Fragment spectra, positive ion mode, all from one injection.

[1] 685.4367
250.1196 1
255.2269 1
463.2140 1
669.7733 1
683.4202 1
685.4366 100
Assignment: Composition C42H63NaO4P+; not identified further. Another ion of the same compound would help confirm this. RT 721 s.

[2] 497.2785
102.0546 6 C4H8NO2+
107.0866 6 C8H11+
137.0605 4 C8H9O2+
151.0712 4 C4H11N2O4+
153.1296 5
169.0788 4 C8H13N2S+
201.0764 4
235.0509 5
235.1682 8 C15H23O2+
263.1572 4 C15H23N2S+
291.1060 6
353.1852 4
370.1298 5
385.1581 5
421.3042 4 C24H41N2O4+
441.2139 35 C20H33N4O5S+
442.2215 14
463.3590 4
480.2341 5
495.2580 7
495.4137 5
497.2791 100 C24H41N4O5S+ precursor
Assignment: [M+H]+ of C24H40N4O5S; best candidate, uncertain: Cc1c(C)c(S(=O)(=O)NC(N)=NCCCC(N)C(=O)OC(C)(C)C)c(C)c2c1OC(C)(C)CC2. This scan alone may not settle the call. Estimated probability 0.53. RT 617 s.
Chance of each structure for C24H40N4O5S [M+H]+: 0.53 Cc1c(C)c(S(=O)(=O)NC(N)=NCCCC(N)C(=O)OC(C)(C)C)c(C)c2c1OC(C)(C)CC2; 0.47 none of these

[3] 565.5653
74.0630 3
190.1213 2
252.2686 4 C17H34N+
264.2671 18 C18H34N+
265.2721 2
277.2336 3
281.2944 19 C18H37N2+
282.2786 100 C18H36NO+
283.2816 14
299.3052 36 C18H39N2O+
300.3063 13
301.3137 4
308.2904 3
309.3268 20 C20H41N2+
310.3089 65 C20H40NO+
311.3107 18
313.3201 3
327.3364 28 C20H43N2O+
328.3431 6
548.5439 2
563.3769 3
565.5660 14 C36H73N2O2+ precursor
Assignment: Likely N-[2-(hexadecanoylamino)ethyl]octadecanamide, CCCCCCCCCCCCCCCCCC(=O)NCCNC(=O)CCCCCCCCCCCCCCC or a close isomer (C36H72N2O2, [M+H]+). Estimated probability 0.71. RT 654 s.
Chance of each structure for C36H72N2O2 [M+H]+: 0.71 N-[2-(hexadecanoylamino)ethyl]octadecanamide, CCCCCCCCCCCCCCCCCC(=O)NCCNC(=O)CCCCCCCCCCCCCCC; 0.29 none of these

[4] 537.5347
251.0461 2
254.2457 2
281.2944 20 C18H37N2+
282.2780 100 C18H36NO+
283.2815 20
284.2852 4
299.3047 18 C18H39N2O+
300.3080 6
363.1722 3
364.1736 2
497.2775 5
537.5351 4 C34H69N2O2+ precursor
Assignment: [M+H]+ of C34H68N2O2; a weak lead is N-[2-(hexadecanoylamino)ethyl]hexadecanamide, CCCCCCCCCCCCCCCC(=O)NCCNC(=O)CCCCCCCCCCCCCCC or something close to it. Likely class: Fatty Acyls. Estimated probability 0.67. RT 639 s.
Chance of each structure for C34H68N2O2 [M+H]+: 0.67 N-[2-(hexadecanoylamino)ethyl]hexadecanamide, CCCCCCCCCCCCCCCC(=O)NCCNC(=O)CCCCCCCCCCCCCCC; 0.33 none of these

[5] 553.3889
263.1978 7 C15H28NaO2+
312.1722 2
313.1792 100 C15H30NaO3S+
314.1836 12
315.1792 4
551.6320 7
553.3889 62 C30H58NaO5S+ precursor
Assignment: C30H58NaO5S+; most likely C30H58O5S as [M+Na]+. No structure assigned. Estimated probability 0.71. RT 643 s.
Chance of each structure for C30H58O5S [M+Na]+: 0.37 Didodecyl 3,3'-sulphinylbispropionate, CCCCCCCCCCCCOC(=O)CC[S+]([O-])CCC(=O)OCCCCCCCCCCCC; 0.63 none of these

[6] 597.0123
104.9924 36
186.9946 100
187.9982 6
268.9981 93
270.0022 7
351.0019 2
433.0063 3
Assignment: Probably not a sample metabolite as such: salt cluster ion, C14H21O14Na8+. Estimated probability 0.94. RT 763 s.

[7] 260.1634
79.0586 5
98.9845 3
109.1000 3 C8H13+
139.1196 7
147.0641 4
162.0519 3
169.1401 4
170.0607 3
175.0630 44
176.0637 3
231.1406 4
260.1638 100 C16H22NO2+ precursor
Assignment: [M+H]+ of C16H21NO2; best candidate, uncertain: 2-heptyl-3-hydroxy-4(1H)-Quinolone, CCCCCCCc1nc2ccccc2c(O)c1O. Estimated probability 0.66. RT 660 s.
Chance of each structure for C16H21NO2 [M+H]+: 0.66 2-heptyl-3-hydroxy-4(1H)-Quinolone, CCCCCCCc1nc2ccccc2c(O)c1O; 0.34 none of these

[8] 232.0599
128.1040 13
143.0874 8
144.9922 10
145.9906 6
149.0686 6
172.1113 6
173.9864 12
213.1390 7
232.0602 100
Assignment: Composition C7H15NNaO4S+; not identified further. This scan alone may not settle the call. RT 751 s.

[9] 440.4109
86.0972 49 C5H12N+
101.0583 6 C5H9O2+
109.1000 7 C8H13+
111.1151 5
115.0934 5
132.1021 100 C6H14NO2+
137.0644 7
141.8438 5
147.1156 8 C11H15+
153.0131 6
174.1449 22
177.0141 6
181.0500 6
193.1620 5
199.2081 5
210.2126 5
223.0953 6
237.1160 6
251.1234 8
254.1186 6
359.2317 6
380.3506 12 C24H46NO2+
Assignment: C27H54NO3+; most likely C27H53NO3 as [M+H]+. No structure assigned. Likely class: Carboxylic acids and derivatives. This scan alone may not settle the call. Estimated probability 0.76. RT 628 s.

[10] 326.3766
83.0636 1
120.9710 1
122.0956 1
122.9794 1
123.0403 1
147.0392 1
157.0820 1
161.0195 1
179.1021 1
183.0611 3
184.2069 3 C12H26N+
186.2206 18 C12H28N+
187.2243 2
193.0936 1
217.0995 1
227.0889 1
234.0788 1
245.9608 1
269.1386 1
284.2926 1
326.3769 100 C22H48N+ precursor
Assignment: C22H48N+; most likely C22H48N as [M]+. No structure assigned. Estimated probability 0.75. RT 750 s.
Chance of each structure for C22H48N [M]+: 0.30 Didecyl-dimethylammonium, CCCCCCCCCC[N+](C)(C)CCCCCCCCCC; 0.70 none of these

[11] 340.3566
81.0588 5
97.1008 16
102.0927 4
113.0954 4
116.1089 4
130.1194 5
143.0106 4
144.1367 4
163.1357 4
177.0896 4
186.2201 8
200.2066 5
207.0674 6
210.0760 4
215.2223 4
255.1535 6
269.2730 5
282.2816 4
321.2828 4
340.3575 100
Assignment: Tentative composition C22H46NO+. RT 640 s.

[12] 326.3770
71.0860 3 C5H11+
98.9861 2
114.0986 1
137.0584 2
142.0630 2
165.0416 1
182.0488 1
184.1899 1
186.2203 21 C12H28N+
187.2242 6
195.0961 1
229.1001 1
244.1763 1
253.1380 1
255.1154 2
266.1737 1
273.9686 1
326.3768 100 C22H48N+ precursor
Assignment: [M]+ of C22H48N; a weak lead is Didecyl-dimethylammonium, CCCCCCCCCC[N+](C)(C)CCCCCCCCCC or something close to it. This scan alone may not settle the call. Estimated probability 0.58. RT 694 s.
Chance of each structure for C22H48N [M]+: 0.58 Didecyl-dimethylammonium, CCCCCCCCCC[N+](C)(C)CCCCCCCCCC; 0.42 none of these

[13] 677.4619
109.1009 1 C8H13+
115.0390 1 C5H7O3+
125.1024 1
195.0986 2 C9H16NaO3+
196.1036 1
211.0940 4 C9H16NaO4+
227.1253 2 C10H20NaO4+
239.0912 1 C12H15O5+
239.2389 1
249.1120 1 C14H17O4+
257.0997 1
400.2390 1
421.2199 13 C21H34NaO7+
422.2298 1
423.2291 1
483.3629 1 C26H52NaO6+
489.3572 10
490.3572 2
495.2670 1
505.3524 7
506.3553 2
677.4601 100 C37H66NaO9+ precursor
Assignment: Tentative composition C37H66NaO9+. RT 608 s.

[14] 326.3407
71.0858 2 C5H11+
77.0431 2
95.0857 4 C7H11+
116.1077 6 C6H14NO+
117.1166 2
168.1794 2
171.7912 2
172.2054 14 C11H26N+
173.2077 2
184.2038 2
186.1845 24 C11H24NO+
186.2205 11 C12H28N+
187.1871 3
210.0798 3
228.2323 2 C14H30NO+
229.1058 2
242.2475 2 C15H32NO+
245.9605 2
255.1156 2
268.2677 2
270.2796 2 C17H36NO+
326.3419 100 C21H44NO+ precursor
Assignment: C21H44NO+; most likely C21H43NO as [M+H]+. No structure assigned. Likely class: Fatty Acyls. Estimated probability 0.89. RT 600 s.
Chance of each structure for C21H43NO [M+H]+: 0.49 N-decyl-N-methyldecanamide, CCCCCCCCCCN(C)C(=O)CCCCCCCCC; 0.19 N-decylundecanamide, CCCCCCCCCCNC(=O)CCCCCCCCCC; 0.32 none of these

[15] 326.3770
70.0650 1
80.9738 2
98.9820 2
123.0458 1
141.0669 1
153.0928 1
175.0175 1
183.0625 2
184.2034 3
185.2128 3
185.9573 1
186.2222 17 C12H28N+
187.2269 3
193.1246 1
194.1170 1
210.0869 1
220.1025 1
255.1198 2
284.2921 2
310.1133 2
326.3782 100 C22H48N+ precursor
Assignment: Likely Didecyl-dimethylammonium, CCCCCCCCCC[N+](C)(C)CCCCCCCCCC or a close isomer (C22H48N, [M]+). Estimated probability 0.82. RT 658 s.
Chance of each structure for C22H48N [M]+: 0.34 Didecyl-dimethylammonium, CCCCCCCCCC[N+](C)(C)CCCCCCCCCC; 0.66 none of these

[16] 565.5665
95.0835 5
97.0643 4
123.0412 5
125.0972 3
139.0359 3
181.1219 4
193.0837 4
267.1574 4
281.2932 16 C18H37N2+
282.2795 100 C18H36NO+
283.2820 24
299.3053 27 C18H39N2O+
300.3082 7
309.3283 20 C20H41N2+
310.3110 77 C20H40NO+
311.3120 12
312.3105 7
327.3396 22
328.3353 4
405.1827 5
525.8943 6
565.5682 40 C36H73N2O2+ precursor
Assignment: Likely N-[2-(hexadecanoylamino)ethyl]octadecanamide, CCCCCCCCCCCCCCCCCC(=O)NCCNC(=O)CCCCCCCCCCCCCCC or a close isomer (C36H72N2O2, [M+H]+). Estimated probability 0.71. RT 632 s.
Chance of each structure for C36H72N2O2 [M+H]+: 0.71 N-[2-(hexadecanoylamino)ethyl]octadecanamide, CCCCCCCCCCCCCCCCCC(=O)NCCNC(=O)CCCCCCCCCCCCCCC; 0.29 none of these

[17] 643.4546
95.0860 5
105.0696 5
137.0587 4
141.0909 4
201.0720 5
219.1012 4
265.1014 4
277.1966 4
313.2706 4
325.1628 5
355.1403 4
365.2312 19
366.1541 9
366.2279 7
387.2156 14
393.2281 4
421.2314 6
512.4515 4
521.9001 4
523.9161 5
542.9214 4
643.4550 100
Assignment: No confident formula. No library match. RT 670 s.

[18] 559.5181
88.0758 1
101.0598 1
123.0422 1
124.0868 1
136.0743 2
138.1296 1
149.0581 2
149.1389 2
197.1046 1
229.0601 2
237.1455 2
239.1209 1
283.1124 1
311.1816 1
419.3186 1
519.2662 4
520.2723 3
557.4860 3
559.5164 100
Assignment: Composition C34H68N2NaO2+; not identified further. Another ion of the same compound would help confirm this. RT 650 s.

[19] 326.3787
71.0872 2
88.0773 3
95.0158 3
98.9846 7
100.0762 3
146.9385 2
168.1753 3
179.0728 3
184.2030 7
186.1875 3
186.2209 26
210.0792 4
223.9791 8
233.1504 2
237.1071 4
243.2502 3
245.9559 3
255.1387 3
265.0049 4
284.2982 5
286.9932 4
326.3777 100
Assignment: [M]+ of C22H48N; a weak lead is Didecyl-dimethylammonium, CCCCCCCCCC[N+](C)(C)CCCCCCCCCC or something close to it. RT 621 s.

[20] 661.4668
95.0839 2
151.1490 2 C11H19+
152.0174 2
185.0823 2
195.0980 8 C9H16NaO3+
228.2018 2
255.2317 2 C16H31O2+
265.1094 2
346.3047 2
383.2439 2 C21H35O6+
405.2242 9 C21H34NaO6+
439.1967 3
467.3723 6
468.3755 2
489.3557 17
490.3665 5
495.2697 9
496.2780 2
551.3260 12
552.3323 2
607.3908 2
661.4658 100 C37H66NaO8+ precursor
Assignment: Tentative composition C37H66NaO8+. This scan alone may not settle the call. Estimated probability 0.77. RT 630 s.

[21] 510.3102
117.0575 3
132.0803 40 C9H10N+
133.0854 4
136.0383 34 C7H6NO2+
137.0435 4
138.0638 3
143.0875 2
163.0754 2
212.0947 3
212.1383 2
248.1638 56 C15H22NO2+
249.1664 8
253.1353 2
271.1487 2
301.2007 2
327.2576 2
398.1852 6 C25H24N3O2+
399.1895 2
435.2860 2
498.0065 2
508.4512 2
510.3107 100 C33H40N3O2+ precursor
Assignment: Likely Cyasorb, CCCCCCCCOc1ccc(-c2nc(-c3ccc(C)cc3C)nc(-c3ccc(C)cc3C)n2)c(O)c1 (C33H39N3O2, [M+H]+). Estimated probability 0.79. RT 688 s.
Chance of each structure for C33H39N3O2 [M+H]+: 0.79 Cyasorb, CCCCCCCCOc1ccc(-c2nc(-c3ccc(C)cc3C)nc(-c3ccc(C)cc3C)n2)c(O)c1; 0.03 CCCCC(CC)COc1ccc(-c2nc(-c3ccc(C)cc3C)nc(-c3ccc(C)cc3C)n2)c(O)c1; 0.18 none of these

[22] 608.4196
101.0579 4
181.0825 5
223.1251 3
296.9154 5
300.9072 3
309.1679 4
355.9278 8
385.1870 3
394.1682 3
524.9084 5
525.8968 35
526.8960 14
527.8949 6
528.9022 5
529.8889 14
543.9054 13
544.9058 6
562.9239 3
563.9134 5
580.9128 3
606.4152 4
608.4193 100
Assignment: Tentative composition C36H60NNaO3P+. Another ion of the same compound would help confirm this. RT 679 s.

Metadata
Instrument: impact
Run details: time: 72 h; setting: static 24-well plate, 37 C; medium: SDSU artificial sputum medium; run type: medium control
Dataset: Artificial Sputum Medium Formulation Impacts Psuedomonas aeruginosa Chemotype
